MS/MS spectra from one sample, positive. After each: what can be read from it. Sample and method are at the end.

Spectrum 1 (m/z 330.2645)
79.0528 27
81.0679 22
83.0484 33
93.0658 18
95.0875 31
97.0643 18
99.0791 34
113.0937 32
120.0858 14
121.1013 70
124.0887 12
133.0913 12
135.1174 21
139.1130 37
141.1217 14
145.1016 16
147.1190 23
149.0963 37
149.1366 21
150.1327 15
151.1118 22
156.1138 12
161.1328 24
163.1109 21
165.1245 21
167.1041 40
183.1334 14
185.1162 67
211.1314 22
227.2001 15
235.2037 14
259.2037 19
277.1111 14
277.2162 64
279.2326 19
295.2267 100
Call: C18H36NO4+; most likely C18H32O4 as [M+NH4]+. No structure assigned. This scan alone may not settle the call. Retention time: 339 s.
Candidates for C18H32O4 [M+NH4]+, with the chance of each: CCCCCC1OC1CC1OC1CCCCCCCC(=O)O (0.19) | none of these (0.81)
Annotated peaks: m/z 295.2267 C18H31O3+ (H2O + NH3 lost) | m/z 277.2162 C18H29O2+ (2 H2O + NH3 lost) | m/z 227.2001 C14H27O2+ | m/z 185.1162 C10H17O3+ | m/z 163.1109 C11H15O+ | m/z 161.1328 C12H17+ | m/z 151.1118 C10H15O+ | m/z 149.0963 C10H13O+ | m/z 145.1016 C11H13+ | m/z 135.1174 C10H15+ | m/z 121.1013 C9H13+ | m/z 97.0643 C6H9O+ | m/z 83.0484 C5H7O+

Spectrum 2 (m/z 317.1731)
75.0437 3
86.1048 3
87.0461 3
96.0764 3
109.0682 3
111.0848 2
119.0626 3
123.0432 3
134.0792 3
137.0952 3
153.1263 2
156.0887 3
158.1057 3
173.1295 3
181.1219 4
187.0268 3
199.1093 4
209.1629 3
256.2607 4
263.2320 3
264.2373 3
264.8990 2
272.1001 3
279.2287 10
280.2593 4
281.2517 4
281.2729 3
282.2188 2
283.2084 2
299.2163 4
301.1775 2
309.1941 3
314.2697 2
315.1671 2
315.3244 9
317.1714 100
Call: By mass alone: 75.0437 C3H7O2+. No formula scored well. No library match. Retention time: 340 s.

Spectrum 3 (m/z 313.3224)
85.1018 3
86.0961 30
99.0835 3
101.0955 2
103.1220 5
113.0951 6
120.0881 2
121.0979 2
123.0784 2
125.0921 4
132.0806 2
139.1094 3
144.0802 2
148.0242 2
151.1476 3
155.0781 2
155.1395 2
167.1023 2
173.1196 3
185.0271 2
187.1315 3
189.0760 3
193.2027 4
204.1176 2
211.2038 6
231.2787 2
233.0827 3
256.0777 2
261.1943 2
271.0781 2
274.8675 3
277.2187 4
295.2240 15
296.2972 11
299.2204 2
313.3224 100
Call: By mass alone: 101.0955 C6H13O+, 86.0961 C5H12N+. Possible markers: 86.0961 (leucine or isoleucine immonium). No formula scored well. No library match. Retention time: 341 s.

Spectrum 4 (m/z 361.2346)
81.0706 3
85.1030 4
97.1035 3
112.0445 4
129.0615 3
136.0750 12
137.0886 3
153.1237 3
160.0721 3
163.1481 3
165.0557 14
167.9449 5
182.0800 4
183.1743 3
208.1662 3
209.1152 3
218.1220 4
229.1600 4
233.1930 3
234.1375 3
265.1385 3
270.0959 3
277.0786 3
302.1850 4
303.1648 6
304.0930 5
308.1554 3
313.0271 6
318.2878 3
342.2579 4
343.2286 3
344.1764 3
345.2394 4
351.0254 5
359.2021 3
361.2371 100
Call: By mass alone: 163.1481 C12H19+, 136.0750 C8H10NO+. Possible markers: 136.0750 (tyrosine immonium). No formula scored well. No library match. Retention time: 343 s.

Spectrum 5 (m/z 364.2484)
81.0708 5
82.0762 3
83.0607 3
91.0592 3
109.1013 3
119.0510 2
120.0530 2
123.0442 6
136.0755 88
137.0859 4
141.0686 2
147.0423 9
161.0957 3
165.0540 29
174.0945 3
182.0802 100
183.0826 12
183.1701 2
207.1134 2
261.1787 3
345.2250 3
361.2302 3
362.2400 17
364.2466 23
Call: [M+H]+ of C21H33NO4; probably N-Dodecanoyl-Tyrosine, CCCCCCCCCCCC(=O)NC(Cc1ccc(O)cc1)C(=O)O or a near isomer. Retention time: 344 s.
Candidates for C21H33NO4 [M+H]+, with the chance of each: N-Dodecanoyl-Tyrosine, CCCCCCCCCCCC(=O)NC(Cc1ccc(O)cc1)C(=O)O (0.81) | none of these (0.19)
Annotated peaks: m/z 364.2466 C21H34NO4+ precursor | m/z 182.0802 C9H12NO3+ | m/z 165.0540 C9H9O3+ | m/z 136.0755 C8H10NO+ | m/z 123.0442 C7H7O2+

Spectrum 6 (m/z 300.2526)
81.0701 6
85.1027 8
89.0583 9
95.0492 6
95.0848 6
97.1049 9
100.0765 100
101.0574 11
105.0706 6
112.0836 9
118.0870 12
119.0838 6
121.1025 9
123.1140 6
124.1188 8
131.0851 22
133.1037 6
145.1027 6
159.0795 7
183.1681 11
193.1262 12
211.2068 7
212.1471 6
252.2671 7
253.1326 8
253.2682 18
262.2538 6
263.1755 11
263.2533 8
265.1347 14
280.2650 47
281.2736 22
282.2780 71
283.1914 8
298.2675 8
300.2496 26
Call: Ion formula C17H34NO3+; adduct and structure open. This scan alone may not settle the call. Retention time: 345 s.

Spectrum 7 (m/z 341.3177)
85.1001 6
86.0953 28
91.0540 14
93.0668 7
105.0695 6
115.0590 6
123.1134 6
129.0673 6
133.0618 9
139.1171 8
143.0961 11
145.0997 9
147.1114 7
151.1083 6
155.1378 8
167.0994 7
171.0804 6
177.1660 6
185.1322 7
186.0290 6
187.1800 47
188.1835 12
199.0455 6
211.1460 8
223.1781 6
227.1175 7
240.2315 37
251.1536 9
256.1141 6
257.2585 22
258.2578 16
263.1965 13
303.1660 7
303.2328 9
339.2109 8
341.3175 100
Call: By mass alone: 105.0695 C8H9+, 91.0540 C7H7+. Possible markers: 91.0540 (benzyl or tropylium). No formula scored well. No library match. Retention time: 346 s.

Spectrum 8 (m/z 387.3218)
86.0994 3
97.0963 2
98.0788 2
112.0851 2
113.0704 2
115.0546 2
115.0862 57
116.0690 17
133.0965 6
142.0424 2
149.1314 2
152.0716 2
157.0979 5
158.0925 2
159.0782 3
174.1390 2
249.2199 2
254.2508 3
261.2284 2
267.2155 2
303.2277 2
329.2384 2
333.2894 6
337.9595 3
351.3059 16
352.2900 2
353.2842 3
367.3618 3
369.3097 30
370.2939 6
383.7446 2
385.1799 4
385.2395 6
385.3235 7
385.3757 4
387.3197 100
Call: C21H43N2O4+; most likely C21H42N2O4 as [M+H]+. No structure assigned. This scan alone may not settle the call. Retention time: 346 s.
Annotated peaks: m/z 387.3197 C21H43N2O4+ precursor | m/z 370.2939 C21H40NO4+ (NH3 lost) | m/z 369.3097 C21H41N2O3+ (H2O lost) | m/z 333.2894 C21H37N2O+ (3 H2O lost) | m/z 303.2277 C15H31N2O4+ (C6H12 lost) | m/z 133.0965 C5H13N2O2+ | m/z 115.0862 C5H11N2O+

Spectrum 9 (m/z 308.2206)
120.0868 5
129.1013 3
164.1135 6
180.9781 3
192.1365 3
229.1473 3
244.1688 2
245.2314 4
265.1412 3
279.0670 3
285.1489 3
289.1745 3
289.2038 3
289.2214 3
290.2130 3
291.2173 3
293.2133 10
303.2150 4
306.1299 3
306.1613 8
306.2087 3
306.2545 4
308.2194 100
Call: Ion formula C18H30NO3+; adduct and structure open. This scan alone may not settle the call. Retention time: 347 s.

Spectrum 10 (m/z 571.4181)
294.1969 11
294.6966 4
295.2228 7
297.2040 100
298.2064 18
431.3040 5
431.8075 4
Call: Ion formula C30H60NaO8+; adduct and structure open. Retention time: 354 s.

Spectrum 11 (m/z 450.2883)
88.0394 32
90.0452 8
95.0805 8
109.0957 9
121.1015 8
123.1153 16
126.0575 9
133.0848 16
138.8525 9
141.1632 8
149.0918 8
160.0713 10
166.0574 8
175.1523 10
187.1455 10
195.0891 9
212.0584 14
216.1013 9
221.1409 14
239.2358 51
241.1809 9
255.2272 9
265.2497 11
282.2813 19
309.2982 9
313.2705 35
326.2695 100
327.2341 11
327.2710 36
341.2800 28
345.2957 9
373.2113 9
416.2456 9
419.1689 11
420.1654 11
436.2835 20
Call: By mass alone: 149.0918 C5H13N2O3+, 141.1632 C10H21+, 88.0394 C3H6NO2+. No formula scored well. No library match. Retention time: 357 s.

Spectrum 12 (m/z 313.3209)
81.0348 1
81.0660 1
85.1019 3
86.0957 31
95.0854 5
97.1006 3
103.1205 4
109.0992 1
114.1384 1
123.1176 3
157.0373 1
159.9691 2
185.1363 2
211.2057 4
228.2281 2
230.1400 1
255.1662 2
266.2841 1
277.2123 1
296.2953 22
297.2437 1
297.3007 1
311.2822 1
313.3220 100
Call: Best ion formula, uncertain: C19H41N2O+. The call may need more than this one scan. Retention time: 363 s.
Candidates for C19H40N2O [M+H]+, with the chance of each: N-[3-(dimethylamino)propyl]tetradecanamide, CCCCCCCCCCCCCC(=O)NCCCN(C)C (0.43) | none of these (0.57)
Annotated peaks: m/z 313.3220 C19H41N2O+ precursor | m/z 211.2057 C14H27O+ | m/z 97.1006 C7H13+ | m/z 95.0854 C7H11+ | m/z 86.0957 C5H12N+ | m/z 85.1019 C6H13+

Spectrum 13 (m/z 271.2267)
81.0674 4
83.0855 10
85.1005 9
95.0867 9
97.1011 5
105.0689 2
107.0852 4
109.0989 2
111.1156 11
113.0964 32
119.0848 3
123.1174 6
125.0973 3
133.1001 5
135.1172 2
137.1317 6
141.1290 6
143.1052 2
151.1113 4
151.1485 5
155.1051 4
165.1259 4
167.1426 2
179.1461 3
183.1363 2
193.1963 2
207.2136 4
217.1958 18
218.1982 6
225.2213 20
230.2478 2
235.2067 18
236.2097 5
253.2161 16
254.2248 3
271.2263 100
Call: Ion formula C16H31O3+; adduct and structure open. This scan alone may not settle the call. Retention time: 365 s.
Candidates for C16H30O3 [M+H]+, with the chance of each: 10-keto palmitic acid, CCCCCCC(=O)CCCCCCCCC(=O)O (0.08) | 13-oxohexadecanoic acid, CCCC(=O)CCCCCCCCCCCC(=O)O (0.06) | 8-Oxohexadecanoic acid, CCCCCCCCC(=O)CCCCCCC(=O)O (0.05) | 14-oxohexadecanoic acid, CCC(=O)CCCCCCCCCCCCC(=O)O (0.03) | none of these (0.78)
Annotated peaks: m/z 271.2263 C16H31O3+ precursor | m/z 253.2161 C16H29O2+ (H2O lost) | m/z 225.2213 C15H29O+ (CH2O2 lost) | m/z 167.1426 C11H19O+ | m/z 151.1485 C11H19+ | m/z 137.1317 C10H17+ | m/z 135.1172 C10H15+ | m/z 133.1001 C10H13+ | m/z 123.1174 C9H15+ | m/z 119.0848 C9H11+ | m/z 113.0964 C7H13O+ | m/z 111.1156 C8H15+ | m/z 107.0852 C8H11+ | m/z 105.0689 C8H9+ | m/z 97.1011 C7H13+ | m/z 85.1005 C6H13+ | m/z 83.0855 C6H11+

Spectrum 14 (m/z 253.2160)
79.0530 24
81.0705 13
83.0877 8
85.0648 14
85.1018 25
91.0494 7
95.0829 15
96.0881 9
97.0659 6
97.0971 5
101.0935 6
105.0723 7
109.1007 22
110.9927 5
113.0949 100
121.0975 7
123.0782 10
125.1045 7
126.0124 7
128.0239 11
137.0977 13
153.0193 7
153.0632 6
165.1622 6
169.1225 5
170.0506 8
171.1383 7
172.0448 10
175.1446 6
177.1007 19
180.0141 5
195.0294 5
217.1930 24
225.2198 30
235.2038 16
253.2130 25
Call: Best ion formula, uncertain: C16H29O2+. Retention time: 366 s.
Annotated peaks: m/z 253.2130 C16H29O2+ precursor | m/z 225.2198 C15H29O+ (CO lost) | m/z 171.1383 C10H19O2+ (C6H10 lost) | m/z 169.1225 C10H17O2+ (C6H12 lost) | m/z 113.0949 C7H13O+ | m/z 109.1007 C8H13+ | m/z 85.1018 C6H13+ | m/z 85.0648 C5H9O+ | m/z 81.0705 C6H9+ | m/z 79.0530 C6H7+

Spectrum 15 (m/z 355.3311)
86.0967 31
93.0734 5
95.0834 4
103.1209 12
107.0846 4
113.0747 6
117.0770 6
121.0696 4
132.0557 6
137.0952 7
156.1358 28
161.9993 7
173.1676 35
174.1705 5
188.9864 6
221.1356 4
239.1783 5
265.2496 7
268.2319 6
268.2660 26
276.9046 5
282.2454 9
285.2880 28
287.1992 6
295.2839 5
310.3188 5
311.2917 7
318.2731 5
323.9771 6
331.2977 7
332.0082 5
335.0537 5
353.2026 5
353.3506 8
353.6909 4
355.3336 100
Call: By mass alone: 137.0952 C9H13O+, 132.0557 C7H6N3+, 86.0967 C5H12N+. Possible markers: 86.0967 (leucine or isoleucine immonium). No formula scored well. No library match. Retention time: 368 s.

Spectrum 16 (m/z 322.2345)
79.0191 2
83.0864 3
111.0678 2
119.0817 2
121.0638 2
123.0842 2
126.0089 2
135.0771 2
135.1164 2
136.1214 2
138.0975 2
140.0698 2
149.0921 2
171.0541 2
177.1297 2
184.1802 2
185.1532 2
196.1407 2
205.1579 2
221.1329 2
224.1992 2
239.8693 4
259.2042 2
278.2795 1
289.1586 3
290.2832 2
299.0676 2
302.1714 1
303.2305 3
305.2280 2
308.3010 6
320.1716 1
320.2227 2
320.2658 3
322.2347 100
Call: Best ion formula, uncertain: C17H33NNaO3+. Another ion of the same compound would help confirm this. Retention time: 371 s.

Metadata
Sample origin: Homo sapiens
Instrument: maXis
Study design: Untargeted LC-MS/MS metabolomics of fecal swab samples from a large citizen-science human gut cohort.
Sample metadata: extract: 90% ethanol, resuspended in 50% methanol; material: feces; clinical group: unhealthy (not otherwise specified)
Project: AmericanGut3K dataset
MassIVE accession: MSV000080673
